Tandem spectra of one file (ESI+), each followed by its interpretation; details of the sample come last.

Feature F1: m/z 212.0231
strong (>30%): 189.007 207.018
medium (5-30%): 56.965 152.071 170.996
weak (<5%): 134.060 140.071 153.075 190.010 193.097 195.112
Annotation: Reads as metal adduct ion. A better scan would help confirm this. Observed at 0.5 min.

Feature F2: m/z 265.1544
strong (>30%): 120.081 [C8H10N+] 166.086 [C9H12NO2+]
medium (5-30%): 100.076 [C5H10NO+] 122.071 220.090
weak (<5%): 121.084 131.049 144.048 149.060 150.078 167.090 221.094
Annotation: Tentatively 2-(5-aminopentanoylamino)-3-phenylpropanoic acid, NCCCCC(=O)NC(Cc1ccccc1)C(=O)O or a related isomer (C14H20N2O3, [M+H]+). Likely class: Carboxylic acids and derivatives. Observed at 0.5 min.
Possible structures for C14H20N2O3 [M+H]+ (probability): 2-(5-aminopentanoylamino)-3-phenylpropanoic acid, NCCCCC(=O)NC(Cc1ccccc1)C(=O)O 0.24; 2-(4-aminopentanoylamino)-3-phenylpropanoic acid, CC(N)CCC(=O)NC(Cc1ccccc1)C(=O)O 0.11; 2-[(4-amino-2-methylbutanoyl)amino]-3-phenylpropanoic acid, CC(CCN)C(=O)NC(Cc1ccccc1)C(=O)O 0.04; none of these 0.61

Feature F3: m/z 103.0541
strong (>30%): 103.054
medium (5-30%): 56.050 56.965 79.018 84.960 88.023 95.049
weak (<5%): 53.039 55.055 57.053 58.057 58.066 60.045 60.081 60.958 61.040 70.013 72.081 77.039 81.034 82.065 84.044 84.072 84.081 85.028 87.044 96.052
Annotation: Ion formula C8H7+; adduct and structure open. A better scan would help confirm this. Observed at 0.5 min.

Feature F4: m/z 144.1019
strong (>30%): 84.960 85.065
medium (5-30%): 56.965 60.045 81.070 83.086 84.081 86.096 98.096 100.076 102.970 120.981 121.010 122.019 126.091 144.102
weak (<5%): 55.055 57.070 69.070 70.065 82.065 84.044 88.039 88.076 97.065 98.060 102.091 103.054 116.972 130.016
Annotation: Tentative composition C7H14NO2+. Much of the strong signal is not assigned to this ion. Observed at 0.5 min.

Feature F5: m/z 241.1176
strong (>30%): 205.097 [C11H13N2O2+] 241.119 [C11H17N2O4+ (precursor)]
medium (5-30%): 70.065 [C4H8N+] 83.061 [C4H7N2+] 128.032 128.071 [C6H10NO2+] 156.011 163.087 [C9H11N2O+] 172.006 174.021 177.105 195.112 200.000 218.011 223.108 [C11H15N2O3+] 223.142
weak (<5%): 56.965 84.081 [C5H10N+] 86.097 [C5H12N+] 95.086 [C7H11+] 100.076 [C5H10NO+] 108.081 [C7H10N+] 110.071 120.081 [C8H10N+] 132.978 136.076 [C8H10NO+] 141.066 [C6H9N2O2+] 151.123 [C9H15N2+] 177.066 [C9H9N2O2+] 181.097 [C9H13N2O2+] 190.016 196.145 197.129 [C10H17N2O2+] 206.101 223.003 223.076
Annotation: Ion C11H17N2O4+, likely [M+H]+ of C11H16N2O4; structure open. Observed at 0.5 min.

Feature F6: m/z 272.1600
strong (>30%): 70.065 [C4H8N+] 127.087 [C6H11N2O+] 128.071 [C6H10NO2+] 155.082 [C7H11N2O2+]
medium (5-30%): 72.081 [C4H10N+] 84.045 [C4H6NO+] 84.081 [C5H10N+] 86.096 [C5H12N+] 100.076 [C5H10NO+] 114.055 [C5H8NO2+] 116.071 [C5H10NO2+] 129.102 [C6H13N2O+] 140.071 [C7H10NO2+] 192.102 [C11H14NO2+] 208.108 [C10H14N3O2+] 209.128 [C11H17N2O2+] 215.139 [C10H19N2O3+] 226.120 253.119 253.155 255.134 [C12H19N2O4+] 272.157
weak (<5%): 68.050 82.065 [C5H8N+] 96.044 96.081 102.055 [C4H8NO2+] 118.086 129.075 130.086 142.087 173.092 [C7H13N2O3+] 175.119 212.104 225.105 254.176
Annotation: Tentatively Gly-Pro-Val, CC(C)C(NC(=O)C1CCCN1C(=O)CN)C(=O)O or a related isomer (C12H21N3O4, [M+H]+). Likely class: Polypeptides. Observed at 0.5 min.
Possible structures for C12H21N3O4 [M+H]+ (probability): Gly-Pro-Val, CC(C)C(NC(=O)C1CCCN1C(=O)CN)C(=O)O 0.64; none of these 0.36

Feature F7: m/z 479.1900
strong (>30%): 138.055 [C7H8NO2+] 168.066 [C8H10NO3+] 186.076 [C8H12NO4+] 204.087 [C8H14NO5+]
medium (5-30%): 126.055 [C6H8NO2+] 132.102 [C6H14NO2+] 144.066 [C6H10NO3+] 203.139 [C9H19N2O3+]
weak (<5%): 84.045 [C4H6NO+] 86.097 96.044 98.060 [C5H8NO+] 139.059 276.109
Annotation: [M+H-H2O]+ of C19H32N2O13; probably (NAG)(NAM)-None, CC(=O)NC1C(OC2C(CO)OC(O)C(NC(C)=O)C2OC(C)C(=O)O)OC(CO)C(O)C1O or a near isomer. Likely class: Organooxygen compounds. Observed at 0.5 min.
Possible structures (probability): (NAG)(NAM)-None, CC(=O)NC1C(OC2C(CO)OC(O)C(NC(C)=O)C2OC(C)C(=O)O)OC(CO)C(O)C1O as [M+H-H2O]+ 0.48; (NAG)(anNAM)-None, CC(=O)NC1C(OC2C3COC(O3)C(NC(C)=O)C2OC(C)C(=O)O)OC(CO)C(O)C1O as [M+H]+ 0.07; beta-MurNAc-(1->4)-GlcpNAc, CC(=O)NC1C(O)OC(CO)C(OC2OC(CO)C(O)C(OC(C)C(=O)O)C2NC(C)=O)C1O as [M+H-H2O]+ 0.07; CC(=O)NC1C(OC(=O)C(C)OC2C(O)C(CO)OC(O)C2NC(C)=O)OC(CO)C(O)C1O as [M+H-H2O]+ 0.03; none of these 0.35

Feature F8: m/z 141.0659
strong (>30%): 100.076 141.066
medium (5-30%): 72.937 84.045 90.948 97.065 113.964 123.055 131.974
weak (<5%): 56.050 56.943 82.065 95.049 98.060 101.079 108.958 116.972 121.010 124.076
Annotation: Ion C6H9N2O2+, likely [M+H]+ of C6H8N2O2; structure open. Much of the strong signal is not assigned to this ion. Observed at 0.5 min.

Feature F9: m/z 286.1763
strong (>30%): 70.065 [C4H8N+] 141.102 [C7H13N2O+] 169.097 [C8H13N2O2+] 215.139 [C10H19N2O3+]
medium (5-30%): 72.081 [C4H10N+] 82.065 [C5H8N+] 86.097 [C5H12N+] 100.076 [C5H10NO+] 116.071 [C5H10NO2+] 128.071 [C6H10NO2+] 173.093 [C7H13N2O3+] 200.092 [C9H14NO4+] 239.139 [C12H19N2O3+] 251.139 [C13H19N2O3+] 267.134 269.149 [C13H21N2O4+] 286.173 [C13H24N3O4+ (precursor)]
weak (<5%): 56.965 84.081 [C5H10N+] 98.060 118.086 [C5H12NO2+] 123.044 126.055 142.087 143.081 143.118 [C7H15N2O+] 144.102 165.055 169.061 187.108 206.032 216.143 221.128 [C12H17N2O2+] 223.144 [C12H19N2O2+] 233.130 268.157
Annotation: Tentatively Ala-Pro-Val, CC(N)C(=O)N1CCCC1C(=O)NC(C(=O)O)C(C)C or a related isomer (C13H23N3O4, [M+H]+). Observed at 0.5 min.
Possible structures for C13H23N3O4 [M+H]+ (probability): Ala-Pro-Val, CC(N)C(=O)N1CCCC1C(=O)NC(C(=O)O)C(C)C 0.61; none of these 0.39

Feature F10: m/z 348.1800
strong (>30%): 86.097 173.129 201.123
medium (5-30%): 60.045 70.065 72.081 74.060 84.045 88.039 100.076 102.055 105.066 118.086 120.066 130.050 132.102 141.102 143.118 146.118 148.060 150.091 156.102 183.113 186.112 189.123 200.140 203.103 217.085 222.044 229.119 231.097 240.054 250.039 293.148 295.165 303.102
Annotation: Tentative composition C19H26NO5+. A better scan would help confirm this. Much of the strong signal is not assigned to this ion. Observed at 0.5 min.

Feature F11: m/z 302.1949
strong (>30%): 102.091 [C5H12NO+] 202.107 [C9H16NO4+] 302.196 [C15H28NO5+ (precursor)]
medium (5-30%): 70.065 [C4H8N+] 72.081 [C4H10N+] 84.081 [C5H10N+] 85.065 [C5H9O+] 86.097 [C5H12N+] 110.071 116.071 [C5H10NO2+] 123.117 [C9H15+] 132.102 [C6H14NO2+] 145.050 [C6H9O4+] 157.097 157.134 162.076 [C6H12NO4+] 185.092 203.139 215.139
weak (<5%): 57.070 58.066 60.045 [C2H6NO+] 62.060 81.070 [C6H9+] 84.044 100.076 [C5H10NO+] 118.086 126.091 128.071 159.113 203.113 222.043 223.002 243.113 245.081 246.135
Annotation: Tentatively CC1(C)CC(O)CC(C)(C)N1CCOC(=O)CCC(=O)O (C15H27NO5, [M+H]+). Observed at 0.5 min.
Possible structures for C15H27NO5 [M+H]+ (probability): CC1(C)CC(O)CC(C)(C)N1CCOC(=O)CCC(=O)O 0.54; CC1(C)CC(O)CC(C)(C)N1CCOC(=O)CCOC=O 0.04; none of these 0.42

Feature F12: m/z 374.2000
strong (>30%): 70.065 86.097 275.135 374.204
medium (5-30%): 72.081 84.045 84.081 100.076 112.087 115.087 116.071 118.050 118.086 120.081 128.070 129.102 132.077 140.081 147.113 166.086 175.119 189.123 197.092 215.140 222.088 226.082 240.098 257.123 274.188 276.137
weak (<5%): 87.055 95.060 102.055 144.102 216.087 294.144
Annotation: Low-mass fragments fit 147.113 C6H15N2O2+, 140.081 C6H10N3O+, 120.081 C8H10N+, 118.086 C5H12NO2+, 118.050 C4H8NO3+, 116.071 C5H10NO2+, 115.087 C5H11N2O+, 112.087 C5H10N3+, 86.097 C5H12N+, 84.081 C5H10N+, 84.045 C4H6NO+, 72.081 C4H10N+, 70.065 C4H8N+. Possible markers: 86.097 (leucine or isoleucine immonium), 70.065 (proline immonium). No formula scored well. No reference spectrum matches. Observed at 0.6 min.

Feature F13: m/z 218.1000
strong (>30%): 60.045 [C2H6NO+] 86.097 [C5H12N+] 130.050 [C5H8NO3+] 132.102 [C6H14NO2+] 173.129
medium (5-30%): 71.049 [C4H7O+] 72.081 [C4H10N+] 84.045 [C4H6NO+] 87.055 102.055 [C4H8NO2+] 148.060 [C5H10NO4+] 158.118 172.943 190.953 201.123
weak (<5%): 70.065 74.060 95.085 100.076 116.071 128.107 140.107 145.076 156.102 172.098 172.133 182.118 200.128 218.101 [C9H16NO5+ (precursor)]
Annotation: Ion C9H16NO5+, likely [M+H]+ of C9H15NO5; structure open. Likely class: Carboxylic acids and derivatives. Observed at 0.6 min.

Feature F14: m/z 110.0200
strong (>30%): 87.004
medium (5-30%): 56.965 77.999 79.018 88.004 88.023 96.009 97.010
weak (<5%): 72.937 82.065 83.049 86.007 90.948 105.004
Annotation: Likely magnesium adduct ion: MgC2H4N3O+. A better scan would help confirm this. Observed at 0.6 min.

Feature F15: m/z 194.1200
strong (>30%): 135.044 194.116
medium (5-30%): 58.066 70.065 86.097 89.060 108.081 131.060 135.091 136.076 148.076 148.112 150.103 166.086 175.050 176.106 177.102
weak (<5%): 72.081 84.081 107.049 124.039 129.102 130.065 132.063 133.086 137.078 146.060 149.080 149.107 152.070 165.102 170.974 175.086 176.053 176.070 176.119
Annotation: Low-mass fragments fit 89.060 C4H9O2+, 86.097 C5H12N+, 72.081 C4H10N+, 58.066 C3H8N+. Possible markers: 89.060 (polyethylene glycol unit), 86.097 (leucine or isoleucine immonium). No formula scored well. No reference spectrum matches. Observed at 0.6 min.

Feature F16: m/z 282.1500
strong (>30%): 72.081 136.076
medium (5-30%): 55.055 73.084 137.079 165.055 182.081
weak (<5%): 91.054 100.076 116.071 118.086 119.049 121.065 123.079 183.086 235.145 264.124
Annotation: Low-mass fragments fit 136.076 C8H10NO+, 72.081 C4H10N+, 55.055 C4H7+. Possible markers: 136.076 (tyrosine immonium). Formula candidates: C18H20NO2+ (score 0.12, explains 60%). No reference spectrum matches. Observed at 0.6 min.

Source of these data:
Source given for the study: environmental samples
Acquired on: Q Exactive
Preparation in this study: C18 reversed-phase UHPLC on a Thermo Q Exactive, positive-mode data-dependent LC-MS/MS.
Run details: method: C18 reversed-phase UHPLC, Q Exactive, positive mode
Title: EMP 500 Metabolomics
